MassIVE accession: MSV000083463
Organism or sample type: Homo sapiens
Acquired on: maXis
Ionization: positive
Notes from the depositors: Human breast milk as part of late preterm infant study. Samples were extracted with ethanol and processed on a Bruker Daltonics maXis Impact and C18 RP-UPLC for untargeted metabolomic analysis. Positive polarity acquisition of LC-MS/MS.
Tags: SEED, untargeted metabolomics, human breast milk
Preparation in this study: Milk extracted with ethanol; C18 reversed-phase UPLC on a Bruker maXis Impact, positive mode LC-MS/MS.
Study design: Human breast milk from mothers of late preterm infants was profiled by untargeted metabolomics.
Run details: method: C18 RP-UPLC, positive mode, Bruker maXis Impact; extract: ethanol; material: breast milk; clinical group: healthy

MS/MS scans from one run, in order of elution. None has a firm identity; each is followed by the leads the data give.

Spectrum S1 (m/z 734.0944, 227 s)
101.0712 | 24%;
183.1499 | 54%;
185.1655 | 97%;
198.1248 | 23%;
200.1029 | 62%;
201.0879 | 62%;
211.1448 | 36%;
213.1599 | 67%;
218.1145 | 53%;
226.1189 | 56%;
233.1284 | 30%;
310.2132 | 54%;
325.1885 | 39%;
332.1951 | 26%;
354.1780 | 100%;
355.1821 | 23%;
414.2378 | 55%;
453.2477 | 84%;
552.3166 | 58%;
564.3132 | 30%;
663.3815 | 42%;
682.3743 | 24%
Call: Small ions: 101.0712 C4H9N2O+.

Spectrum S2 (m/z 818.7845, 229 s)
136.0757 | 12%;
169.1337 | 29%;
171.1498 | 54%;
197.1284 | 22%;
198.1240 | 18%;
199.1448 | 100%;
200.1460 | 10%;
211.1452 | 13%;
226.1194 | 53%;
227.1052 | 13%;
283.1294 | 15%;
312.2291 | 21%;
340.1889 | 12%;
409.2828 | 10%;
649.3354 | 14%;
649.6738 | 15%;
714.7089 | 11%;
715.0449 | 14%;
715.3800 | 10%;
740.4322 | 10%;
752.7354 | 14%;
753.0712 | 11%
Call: No confident match or formula.

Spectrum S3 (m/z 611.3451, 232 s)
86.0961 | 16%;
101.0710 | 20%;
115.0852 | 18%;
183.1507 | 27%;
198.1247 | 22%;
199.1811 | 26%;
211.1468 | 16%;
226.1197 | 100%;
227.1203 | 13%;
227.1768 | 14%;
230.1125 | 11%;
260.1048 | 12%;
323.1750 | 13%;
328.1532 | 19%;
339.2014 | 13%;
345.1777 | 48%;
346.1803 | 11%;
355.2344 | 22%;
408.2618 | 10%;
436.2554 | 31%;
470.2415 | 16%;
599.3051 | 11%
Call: Small ions: 101.0710 C4H9N2O+, 86.0961 C5H12N+. Possible markers: 86.0961 (leucine or isoleucine immonium).

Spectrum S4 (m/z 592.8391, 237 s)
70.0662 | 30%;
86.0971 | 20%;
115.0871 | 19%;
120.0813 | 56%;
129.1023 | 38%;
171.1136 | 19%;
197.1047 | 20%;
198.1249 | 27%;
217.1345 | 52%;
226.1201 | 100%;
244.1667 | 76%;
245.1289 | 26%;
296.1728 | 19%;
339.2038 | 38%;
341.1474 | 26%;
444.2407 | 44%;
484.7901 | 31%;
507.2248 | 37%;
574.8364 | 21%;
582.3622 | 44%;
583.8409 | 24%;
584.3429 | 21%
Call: Small ions: 120.0813 C8H10N+, 115.0871 C5H11N2O+, 86.0971 C5H12N+, 70.0662 C4H8N+. Possible markers: 120.0813 (phenylalanine immonium), 86.0971 (leucine or isoleucine immonium), 70.0662 (proline immonium).

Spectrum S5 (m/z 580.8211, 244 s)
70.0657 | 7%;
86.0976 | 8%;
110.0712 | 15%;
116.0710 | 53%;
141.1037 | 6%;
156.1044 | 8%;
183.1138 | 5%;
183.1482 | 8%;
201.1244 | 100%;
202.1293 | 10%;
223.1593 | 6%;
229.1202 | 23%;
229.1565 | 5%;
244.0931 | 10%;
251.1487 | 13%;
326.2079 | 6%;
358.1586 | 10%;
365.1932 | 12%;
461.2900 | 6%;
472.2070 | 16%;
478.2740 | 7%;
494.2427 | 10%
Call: Small ions: 141.1037 C7H13N2O+, 116.0710 C5H10NO2+, 86.0976 C5H12N+, 70.0657 C4H8N+.

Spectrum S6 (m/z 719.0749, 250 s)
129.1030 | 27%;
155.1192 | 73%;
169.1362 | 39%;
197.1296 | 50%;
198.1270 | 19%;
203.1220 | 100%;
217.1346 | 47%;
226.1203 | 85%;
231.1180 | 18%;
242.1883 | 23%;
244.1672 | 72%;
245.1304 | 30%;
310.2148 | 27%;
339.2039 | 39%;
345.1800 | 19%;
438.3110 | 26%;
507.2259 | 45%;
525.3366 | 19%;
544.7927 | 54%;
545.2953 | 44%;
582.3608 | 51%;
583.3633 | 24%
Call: Small ions: 155.1192 C8H15N2O+.

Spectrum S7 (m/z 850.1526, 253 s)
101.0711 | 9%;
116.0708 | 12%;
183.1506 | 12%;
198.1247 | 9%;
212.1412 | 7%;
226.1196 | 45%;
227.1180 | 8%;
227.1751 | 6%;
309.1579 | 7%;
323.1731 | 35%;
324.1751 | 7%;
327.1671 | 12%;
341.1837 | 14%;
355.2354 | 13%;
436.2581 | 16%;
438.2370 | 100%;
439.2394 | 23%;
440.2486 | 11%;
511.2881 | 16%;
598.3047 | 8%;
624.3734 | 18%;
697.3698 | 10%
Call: Small ions: 116.0708 C5H10NO2+, 101.0711 C4H9N2O+.

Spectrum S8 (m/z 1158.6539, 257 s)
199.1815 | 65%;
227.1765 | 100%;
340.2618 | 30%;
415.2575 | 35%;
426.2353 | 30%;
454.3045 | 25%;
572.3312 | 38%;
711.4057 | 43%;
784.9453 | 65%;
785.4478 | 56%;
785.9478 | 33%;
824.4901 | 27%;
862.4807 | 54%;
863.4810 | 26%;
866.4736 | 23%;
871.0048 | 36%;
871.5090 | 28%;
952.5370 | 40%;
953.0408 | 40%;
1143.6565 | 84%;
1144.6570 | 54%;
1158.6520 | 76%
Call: Not annotated.

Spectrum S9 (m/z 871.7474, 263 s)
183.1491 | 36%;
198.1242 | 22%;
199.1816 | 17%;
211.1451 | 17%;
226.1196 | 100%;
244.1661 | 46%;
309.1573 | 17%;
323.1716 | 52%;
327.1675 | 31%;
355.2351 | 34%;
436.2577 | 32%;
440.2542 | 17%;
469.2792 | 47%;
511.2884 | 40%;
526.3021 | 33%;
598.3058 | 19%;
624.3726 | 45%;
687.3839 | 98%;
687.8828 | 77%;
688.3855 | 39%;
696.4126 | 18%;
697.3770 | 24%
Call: Unknown.

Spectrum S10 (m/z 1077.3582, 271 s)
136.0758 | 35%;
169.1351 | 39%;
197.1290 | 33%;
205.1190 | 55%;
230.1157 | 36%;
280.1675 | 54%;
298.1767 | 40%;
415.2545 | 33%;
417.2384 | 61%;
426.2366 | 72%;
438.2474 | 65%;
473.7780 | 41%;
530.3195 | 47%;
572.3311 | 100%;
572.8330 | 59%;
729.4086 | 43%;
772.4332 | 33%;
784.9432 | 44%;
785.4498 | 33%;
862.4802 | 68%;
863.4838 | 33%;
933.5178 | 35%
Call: Small ions: 169.1351 C9H17N2O+.

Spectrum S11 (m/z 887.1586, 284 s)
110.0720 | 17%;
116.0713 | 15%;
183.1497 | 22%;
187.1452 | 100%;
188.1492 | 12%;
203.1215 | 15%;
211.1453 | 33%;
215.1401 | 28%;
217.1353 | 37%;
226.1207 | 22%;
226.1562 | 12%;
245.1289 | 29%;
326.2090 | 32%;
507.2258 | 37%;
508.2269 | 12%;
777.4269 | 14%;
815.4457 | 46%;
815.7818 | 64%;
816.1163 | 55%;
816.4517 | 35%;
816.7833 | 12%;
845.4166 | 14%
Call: Small ions: 116.0713 C5H10NO2+.

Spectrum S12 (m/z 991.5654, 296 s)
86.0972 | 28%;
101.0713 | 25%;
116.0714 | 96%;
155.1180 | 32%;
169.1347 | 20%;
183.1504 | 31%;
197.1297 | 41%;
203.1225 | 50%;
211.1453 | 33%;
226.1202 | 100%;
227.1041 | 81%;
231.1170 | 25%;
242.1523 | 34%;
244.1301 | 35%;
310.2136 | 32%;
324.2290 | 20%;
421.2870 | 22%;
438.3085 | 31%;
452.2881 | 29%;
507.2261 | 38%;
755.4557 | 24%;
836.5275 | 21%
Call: Small ions: 169.1347 C9H17N2O+, 116.0714 C5H10NO2+, 101.0713 C4H9N2O+, 86.0972 C5H12N+. Possible markers: 86.0972 (leucine or isoleucine immonium).

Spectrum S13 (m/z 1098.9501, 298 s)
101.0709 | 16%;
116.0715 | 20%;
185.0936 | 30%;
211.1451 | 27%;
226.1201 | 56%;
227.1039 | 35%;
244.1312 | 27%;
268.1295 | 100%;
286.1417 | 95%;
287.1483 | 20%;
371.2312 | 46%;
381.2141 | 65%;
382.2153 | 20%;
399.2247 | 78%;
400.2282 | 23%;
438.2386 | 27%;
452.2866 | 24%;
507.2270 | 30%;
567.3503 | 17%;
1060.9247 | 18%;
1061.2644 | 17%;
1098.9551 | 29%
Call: Small ions: 116.0715 C5H10NO2+, 101.0709 C4H9N2O+.

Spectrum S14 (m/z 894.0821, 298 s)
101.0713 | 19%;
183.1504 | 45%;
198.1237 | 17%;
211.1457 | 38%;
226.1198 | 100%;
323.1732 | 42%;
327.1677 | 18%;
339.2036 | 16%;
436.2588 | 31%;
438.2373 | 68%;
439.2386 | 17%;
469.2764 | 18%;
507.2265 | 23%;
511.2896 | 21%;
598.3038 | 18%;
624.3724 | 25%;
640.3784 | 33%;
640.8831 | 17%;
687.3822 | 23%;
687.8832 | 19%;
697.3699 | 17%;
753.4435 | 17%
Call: Small ions: 101.0713 C4H9N2O+.

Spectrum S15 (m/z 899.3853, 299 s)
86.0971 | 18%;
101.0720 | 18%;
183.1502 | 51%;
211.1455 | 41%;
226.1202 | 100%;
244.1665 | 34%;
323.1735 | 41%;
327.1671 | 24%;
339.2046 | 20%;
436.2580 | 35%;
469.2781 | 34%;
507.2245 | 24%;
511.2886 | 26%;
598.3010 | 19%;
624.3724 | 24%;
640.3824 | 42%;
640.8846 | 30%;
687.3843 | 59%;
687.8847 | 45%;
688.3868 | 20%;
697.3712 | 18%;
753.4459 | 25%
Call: Small ions: 101.0720 C4H9N2O+, 86.0971 C5H12N+. Possible markers: 86.0971 (leucine or isoleucine immonium).

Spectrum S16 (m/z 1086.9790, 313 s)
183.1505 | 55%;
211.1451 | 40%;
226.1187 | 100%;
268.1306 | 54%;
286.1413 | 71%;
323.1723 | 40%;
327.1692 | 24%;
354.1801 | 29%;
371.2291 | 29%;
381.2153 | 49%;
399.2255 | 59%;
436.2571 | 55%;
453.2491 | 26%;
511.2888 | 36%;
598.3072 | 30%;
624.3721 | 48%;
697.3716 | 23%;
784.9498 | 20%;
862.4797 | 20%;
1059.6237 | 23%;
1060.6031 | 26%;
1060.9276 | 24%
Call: No confident match or formula.

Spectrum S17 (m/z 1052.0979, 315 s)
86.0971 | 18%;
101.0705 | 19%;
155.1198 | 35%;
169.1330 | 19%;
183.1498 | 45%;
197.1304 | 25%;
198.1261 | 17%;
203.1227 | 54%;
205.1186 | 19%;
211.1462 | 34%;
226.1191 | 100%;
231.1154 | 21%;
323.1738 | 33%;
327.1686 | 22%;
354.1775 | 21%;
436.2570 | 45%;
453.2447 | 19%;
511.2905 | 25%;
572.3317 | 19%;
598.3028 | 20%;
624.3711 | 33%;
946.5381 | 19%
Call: Small ions: 101.0705 C4H9N2O+, 86.0971 C5H12N+. Possible markers: 86.0971 (leucine or isoleucine immonium).

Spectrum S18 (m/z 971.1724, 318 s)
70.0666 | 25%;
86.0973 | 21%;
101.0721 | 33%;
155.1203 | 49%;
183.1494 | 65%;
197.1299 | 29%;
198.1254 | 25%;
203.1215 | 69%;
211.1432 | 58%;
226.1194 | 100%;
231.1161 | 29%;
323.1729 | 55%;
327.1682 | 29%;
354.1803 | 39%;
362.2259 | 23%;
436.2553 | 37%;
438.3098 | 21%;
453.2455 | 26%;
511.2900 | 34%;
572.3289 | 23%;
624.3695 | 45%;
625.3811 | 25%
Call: Small ions: 101.0721 C4H9N2O+, 86.0973 C5H12N+. Possible markers: 86.0973 (leucine or isoleucine immonium).

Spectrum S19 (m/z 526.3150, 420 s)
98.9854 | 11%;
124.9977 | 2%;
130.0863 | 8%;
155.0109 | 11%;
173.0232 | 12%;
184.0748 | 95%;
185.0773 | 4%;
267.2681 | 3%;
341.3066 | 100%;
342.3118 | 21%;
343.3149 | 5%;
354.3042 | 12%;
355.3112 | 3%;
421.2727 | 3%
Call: A weak lead: LPS 18:0, C24H48NO9P, [M+H]+. Confidence 0.57.
Peak formulas, by exact mass: 98.9854 H4O4P+; 130.0863 C6H12NO2+; 155.0109 C3H8O5P+; 184.0748 C5H15NO4P+; 341.3066 C21H41O3+

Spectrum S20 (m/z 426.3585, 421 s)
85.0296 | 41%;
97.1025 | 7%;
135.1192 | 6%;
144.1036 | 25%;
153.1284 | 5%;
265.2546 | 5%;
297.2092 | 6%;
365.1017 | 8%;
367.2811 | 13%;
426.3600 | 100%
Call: Composition C25H48NO4+; not identified further. Likely class: Fatty Acyls. A better scan would help confirm this. Confidence 0.94.
Peak formulas, by exact mass: 85.0296 C4H5O2+; 97.1025 C7H13+; 153.1284 C10H17O+; 265.2546 C18H33O+; 426.3600 precursor

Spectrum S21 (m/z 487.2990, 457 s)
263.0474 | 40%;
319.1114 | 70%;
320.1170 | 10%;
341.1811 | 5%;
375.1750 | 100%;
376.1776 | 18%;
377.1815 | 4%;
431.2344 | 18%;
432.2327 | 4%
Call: Tentatively CC(C)(C)c1cc2c(c(C(C)(C)C)c1)OP(=O)(O)Oc1c(cc(C(C)(C)C)cc1C(C)(C)C)C2 (C29H43O4P, [M+H]+). Likely class: Organic phosphoric acids and derivatives. Confidence 0.54.
Candidates for C29H43O4P [M+H]+, with the chance of each: CC(C)(C)c1cc2c(c(C(C)(C)C)c1)OP(=O)(O)Oc1c(cc(C(C)(C)C)cc1C(C)(C)C)C2: 0.54; CC(C)(C)c1ccc2c(C(C)(C)C)c1Cc1c(C(C)(C)C)ccc(c1C(C)(C)C)OP(=O)(O)O2: 0.04; COP1(=O)Oc2c(cc(C(C)(C)C)cc2C(C)(C)C)-c2cc(C(C)(C)C)cc(C(C)(C)C)c2O1: 0.04; CC(C)(C)c1cc2c(c(C(C)(C)C)c1)Cc1c(cc(C(C)(C)C)cc1C(C)(C)C)OP(=O)(O)O2: 0.04; other: 0.34
Peak formulas, by exact mass: 263.0474 C13H12O4P+; 319.1114 C17H20O4P+; 375.1750 C21H28O4P+; 431.2344 C25H36O4P+

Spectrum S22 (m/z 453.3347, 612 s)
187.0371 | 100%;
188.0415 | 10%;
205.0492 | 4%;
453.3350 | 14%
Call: Ion formula probably C28H46NaO3+. Confidence 0.58.
Candidates for C28H46O3 [M+Na]+, with the chance of each: Cc1c(O)cc2c(c1C=O)OC(C)(CCCC(C)CCCC(C)CCCC(C)C)CC2: 0.11; Cc1cc(O)c(C=O)c2c1OC(C)(CCCC(C)CCCC(C)CCCC(C)C)CC2: 0.10; CC(=O)c1c(O)ccc2c1OC(C)(CCCC(C)CCCC(C)CCCC(C)C)CC2: 0.06; CC(=O)c1cc2c(cc1O)OC(C)(CCCC(C)CCCC(C)CCCC(C)C)CC2: 0.04; other: 0.69
Peak formulas, by exact mass: 187.0371 C9H8NaO3+; 453.3350 precursor

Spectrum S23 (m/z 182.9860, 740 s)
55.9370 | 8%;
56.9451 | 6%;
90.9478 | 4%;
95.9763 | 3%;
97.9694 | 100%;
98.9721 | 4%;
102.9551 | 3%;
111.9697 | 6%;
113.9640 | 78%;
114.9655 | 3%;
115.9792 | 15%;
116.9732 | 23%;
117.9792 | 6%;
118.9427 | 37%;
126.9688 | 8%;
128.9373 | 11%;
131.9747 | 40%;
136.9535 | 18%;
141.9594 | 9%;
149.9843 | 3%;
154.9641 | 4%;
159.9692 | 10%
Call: Reads as inorganic or metal-containing ion. Confidence 0.80.
